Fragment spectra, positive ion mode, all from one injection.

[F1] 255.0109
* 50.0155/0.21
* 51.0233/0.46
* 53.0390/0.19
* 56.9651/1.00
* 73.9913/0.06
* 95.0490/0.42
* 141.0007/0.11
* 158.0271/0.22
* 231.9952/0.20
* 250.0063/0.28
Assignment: Small ions: 53.0390 C4H5+, 51.0233 C4H3+. No confident formula. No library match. tR 7.3 min.

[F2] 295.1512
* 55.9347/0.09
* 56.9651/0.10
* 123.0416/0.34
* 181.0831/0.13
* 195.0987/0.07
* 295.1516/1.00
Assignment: Best ion formula, uncertain: C14H24NaO5+. tR 7.3 min.
Peak formulas, by exact mass: m/z 123.0416 C5H8NaO2+ (loss of C9H16O3); m/z 181.0831 C8H14NaO3+ (loss of C6H10O2); m/z 195.0987 C9H16NaO3+ (loss of C5H8O2); m/z 295.1516 C14H24NaO5+ (precursor)

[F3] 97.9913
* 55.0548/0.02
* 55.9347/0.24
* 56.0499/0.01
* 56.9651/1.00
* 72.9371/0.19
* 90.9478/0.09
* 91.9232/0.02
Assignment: Reads as inorganic or metal-containing ion. tR 7.3 min.

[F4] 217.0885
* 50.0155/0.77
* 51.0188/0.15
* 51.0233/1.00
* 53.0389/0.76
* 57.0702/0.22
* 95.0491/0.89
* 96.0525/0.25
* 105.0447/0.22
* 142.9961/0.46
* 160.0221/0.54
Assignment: Small ions: 95.0491 C6H7O+, 57.0702 C4H9+, 53.0389 C4H5+, 51.0233 C4H3+. Candidate ion formulas, none certain: C10H17O3S+, score 0.17. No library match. tR 7.3 min.

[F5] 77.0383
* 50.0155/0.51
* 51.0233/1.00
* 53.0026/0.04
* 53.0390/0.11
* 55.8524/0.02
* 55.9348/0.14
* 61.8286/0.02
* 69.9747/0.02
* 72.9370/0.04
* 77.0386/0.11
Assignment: Best ion formula, uncertain: C6H5+. tR 7.3 min.
Peak formulas, by exact mass: m/z 50.0155 C4H2+•; m/z 51.0233 C4H3+ (loss of C2H2); m/z 77.0386 C6H5+ (precursor)

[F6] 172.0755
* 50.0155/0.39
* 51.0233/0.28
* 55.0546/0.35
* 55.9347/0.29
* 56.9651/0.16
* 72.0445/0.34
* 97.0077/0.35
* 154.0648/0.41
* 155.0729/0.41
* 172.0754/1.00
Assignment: Best ion formula, uncertain: C11H10NO+. tR 7.2 min.
Peak formulas, by exact mass: m/z 50.0155 C4H2+•; m/z 51.0233 C4H3+ (loss of C7H7NO); m/z 72.0445 C3H6NO+ (loss of C8H4); m/z 154.0648 C11H8N+ (loss of H2O); m/z 155.0729 C11H9N+•; m/z 172.0754 C11H10NO+ (precursor)
Structure candidates for C11H9NO [M+H]+, most likely first: 0.17 4-Phenylpyridine N-oxide, [O-][n+]1ccc(-c2ccccc2)cc1; 0.07 1-oxido-2-phenylpyridin-1-ium, [O-][n+]1ccccc1-c1ccccc1; 0.76 something else

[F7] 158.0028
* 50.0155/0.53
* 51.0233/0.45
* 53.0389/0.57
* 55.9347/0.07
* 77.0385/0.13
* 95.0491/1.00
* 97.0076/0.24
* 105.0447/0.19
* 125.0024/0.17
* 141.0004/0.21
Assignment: No confident formula. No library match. tR 7.2 min.

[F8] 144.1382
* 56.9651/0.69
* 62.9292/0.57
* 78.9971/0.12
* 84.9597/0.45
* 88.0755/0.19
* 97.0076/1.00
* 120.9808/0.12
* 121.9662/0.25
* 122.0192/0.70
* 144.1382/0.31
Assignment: The ion is C8H18NO+. This scan alone may not settle the call. Some main peaks are unassigned, so the spectrum may be mixed. tR 7.3 min.

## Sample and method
Organism or sample type: Homo sapiens
Acquired on: Q Exactive
Study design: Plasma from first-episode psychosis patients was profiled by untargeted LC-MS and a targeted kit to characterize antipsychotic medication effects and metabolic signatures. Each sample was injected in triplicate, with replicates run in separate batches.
Material: plasma
Clinical group: first episode psychosis
Project: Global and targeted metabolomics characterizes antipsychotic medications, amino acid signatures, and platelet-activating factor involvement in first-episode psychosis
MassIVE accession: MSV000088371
